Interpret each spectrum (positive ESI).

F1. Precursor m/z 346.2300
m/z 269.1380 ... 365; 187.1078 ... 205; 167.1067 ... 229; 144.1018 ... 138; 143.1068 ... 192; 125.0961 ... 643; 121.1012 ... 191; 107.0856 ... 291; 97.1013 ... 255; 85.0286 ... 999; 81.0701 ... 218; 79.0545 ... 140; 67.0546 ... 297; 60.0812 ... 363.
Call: Low-mass fragments fit 143.1068 C8H15O2+, 121.1012 C9H13+, 107.0856 C8H11+, 97.1013 C7H13+, 85.0286 C4H5O2+, 81.0701 C6H9+, 79.0545 C6H7+, 67.0546 C5H7+, 60.0812 C3H10N+. Possible markers: 85.0286 (the acylcarnitine marker). Observed at 121 s.

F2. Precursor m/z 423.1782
m/z 405.1689 ... 347 (C17H29N2O7S+ (loss of H2O)); 293.1163 ... 999 (C11H21N2O5S+ (loss of C6H10O3)); 257.0955 ... 139 (C11H17N2O3S+ (loss of C6H14O5)); 211.1327 ... 200 (C12H19O3+); 205.0531 ... 228 (C8H13O4S+); 194.1259 ... 104; 193.1224 ... 373 (C12H17O2+); 175.1118 ... 240 (C12H15O+); 147.1170 ... 178 (C11H15+); 145.0496 ... 419 (C6H9O4+); 133.1012 ... 201 (C10H13+); 120.0810 ... 113 (C8H10N+); 115.0867 ... 245 (C5H11N2O+); 86.0602 ... 357 (C4H8NO+).
Call: [M+H]+ of C17H30N2O8S; best candidate, uncertain: CC(C)(CO)C(O)C(=O)NCCC(=O)NCCSC(=O)CC(O)CCC(=O)O. Confidence 0.63. Observed at 121 s.
Structure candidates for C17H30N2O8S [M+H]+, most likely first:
CC(C)(CO)C(O)C(=O)NCCC(=O)NCCSC(=O)CC(O)CCC(=O)O 0.63
something else 0.37

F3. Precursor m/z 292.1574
m/z 292.1573 ... 973 (C13H26NO4S+ (precursor)); 233.0842 ... 147 (C10H17O4S+ (loss of C3H9N)); 230.1387 ... 23; 185.0809 ... 53 (C9H13O4+ (loss of C4H13NS)); 145.0496 ... 26; 144.1019 ... 42 (C7H14NO2+ (loss of C6H12O2S)); 133.0321 ... 22; 131.0526 ... 143 (C6H11OS+ (loss of C7H15NO3)); 130.0863 ... 63 (C6H12NO2+ (loss of C7H14O2S)); 103.0576 ... 330 (C5H11S+ (loss of C8H15NO4)); 89.0420 ... 999 (C4H9S+); 85.0285 ... 319 (C4H5O2+); 75.0266 ... 344 (C3H7S+); 60.0813 ... 170 (C3H10N+).
Call: Ion formula probably C13H26NO4S+. This scan alone may not settle the call. Confidence 0.77. Observed at 122 s.

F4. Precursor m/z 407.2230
m/z 407.2217 ... 736 (C18H35N2O6S+ (precursor)); 227.1281 ... 378 (C12H19O4+ (loss of C6H16N2O2S)); 213.1488 ... 44 (C12H21O3+ (loss of C6H14N2O3S)); 196.1414 ... 46; 195.1381 ... 213 (C12H19O2+); 177.1275 ... 47 (C12H17O+); 144.1019 ... 114 (C7H14NO2+); 143.1068 ... 77 (C8H15O2+); 137.0599 ... 43 (C8H9O2+); 135.1169 ... 45 (C10H15+); 130.0864 ... 76 (C6H12NO2+); 125.0962 ... 226 (C8H13O+); 85.0286 ... 999 (C4H5O2+); 60.0813 ... 126 (C3H10N+).
Call: Ion formula probably C18H35N2O6S+. This scan alone may not settle the call. Confidence 0.61. Observed at 122 s.
Structure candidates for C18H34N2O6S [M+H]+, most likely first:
CCCCCC(CC(=O)OC(CC(=O)[O-])C[N+](C)(C)C)SCC(N)C(=O)O (in silico) 0.10
something else 0.90

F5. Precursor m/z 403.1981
m/z 227.1639 ... 92 (C13H23O3+ (loss of C6H8O6)); 209.1537 ... 999 (C13H21O2+ (loss of C6H10O7)); 191.1431 ... 353 (C13H19O+); 173.1325 ... 85 (C13H17+); 163.1484 ... 91 (C12H19+); 153.0911 ... 144 (C9H13O2+); 151.1119 ... 112 (C10H15O+); 149.0962 ... 545 (C10H13O+); 133.1013 ... 91 (C10H13+); 125.0961 ... 472 (C8H13O+); 121.1012 ... 102 (C9H13+); 120.0809 ... 88; 107.0855 ... 97 (C8H11+); 70.0654 ... 86.
Call: Ion C19H31O9+, likely [M+H]+ of C19H30O9; structure open. Confidence 0.86. Observed at 123 s.

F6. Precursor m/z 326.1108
m/z 326.1113 ... 999 (C15H17N3NaO4+ (precursor)); 309.0840 ... 197 (C15H14N2NaO4+ (loss of NH3)); 208.0289 ... 267; 191.0817 ... 133 (C10H11N2O2+ (loss of C5H6NNaO2)); 182.0496 ... 203; 165.0911 ... 215 (C10H13O2+ (loss of C5H4N3NaO2)); 152.0320 ... 118 (C5H7NNaO3+ (loss of C10H10N2O)); 147.0807 ... 108 (C10H11O+ (loss of C5H6N3NaO3)); 137.0598 ... 204 (C8H9O2+ (loss of C7H8N3NaO2)); 127.1230 ... 140; 123.0530 ... 134 (C4H8N2NaO+); 119.0856 ... 125 (C9H11+); 85.0286 ... 550 (C4H5O2+); 84.0809 ... 217 (C5H10N+).
Call: [M+Na]+ of C15H17N3O4; a weak lead is indol-3-ylacetylglutamine, NC(=O)CCC(NC(=O)Cc1c[nH]c2ccccc12)C(=O)O or something close to it. Confidence 0.51. Observed at 123 s.
Structure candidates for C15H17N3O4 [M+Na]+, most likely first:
indol-3-ylacetylglutamine, NC(=O)CCC(NC(=O)Cc1c[nH]c2ccccc12)C(=O)O 0.41
something else 0.59

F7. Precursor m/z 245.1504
m/z 209.1175 ... 93; 191.1069 ... 74; 163.0755 ... 88 (C10H11O2+ (loss of CH10N2O2)); 147.0765 ... 317 (C5H11N2O3+ (loss of C6H10O)); 135.0805 ... 103 (C9H11O+ (loss of C2H10N2O3)); 130.0500 ... 999 (C5H8NO3+ (loss of C6H13NO)); 129.0658 ... 312 (C5H9N2O2+ (loss of C6H12O2)); 116.1071 ... 126 (C6H14NO+ (loss of C5H7NO3)); 113.0597 ... 98 (C6H9O2+ (loss of C5H12N2O2)); 84.0446 ... 215 (C4H6NO+ (loss of C7H15NO3)); 83.0605 ... 108 (C4H7N2+ (loss of C7H14O4)); 71.0859 ... 93 (C5H11+ (loss of C6H10N2O4)); 71.0495 ... 126 (C4H7O+ (loss of C7H14N2O3)); 60.0449 ... 83 (C2H6NO+ (loss of C9H15NO3)).
Call: [M+H]+ of C11H20N2O4; probably hexanoylglutamine, CCCCCC(=O)NC(CCC(N)=O)C(=O)O or a near isomer. Confidence 0.83. Observed at 123 s.
Structure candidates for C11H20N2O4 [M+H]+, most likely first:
hexanoylglutamine, CCCCCC(=O)NC(CCC(N)=O)C(=O)O 0.45
isocaproylglutamine, CC(C)CCC(=O)NC(CCC(N)=O)C(=O)O 0.29
something else 0.26

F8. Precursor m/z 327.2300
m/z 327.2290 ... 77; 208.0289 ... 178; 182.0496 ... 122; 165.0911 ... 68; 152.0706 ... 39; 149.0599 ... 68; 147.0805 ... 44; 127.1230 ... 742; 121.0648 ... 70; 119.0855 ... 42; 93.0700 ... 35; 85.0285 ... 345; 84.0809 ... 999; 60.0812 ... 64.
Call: Low-mass fragments fit 127.1230 C7H15N2+, 85.0285 C4H5O2+, 84.0809 C5H10N+, 60.0812 C3H10N+. Possible markers: 85.0285 (the acylcarnitine marker), 84.0809 (lysine or pipecolate immonium). Observed at 124 s.

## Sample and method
Source: Homo sapiens
Acquired on: Q Exactive
Study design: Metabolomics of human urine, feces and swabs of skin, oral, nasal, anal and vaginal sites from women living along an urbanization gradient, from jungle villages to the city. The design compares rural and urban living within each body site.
Sample metadata: extract: methanol; method: C18 positive ESI, Q Exactive; material: urine; clinical group: healthy
Title: Amerindians UrbanizationGradient
Keywords: feces, urine, skin, urban
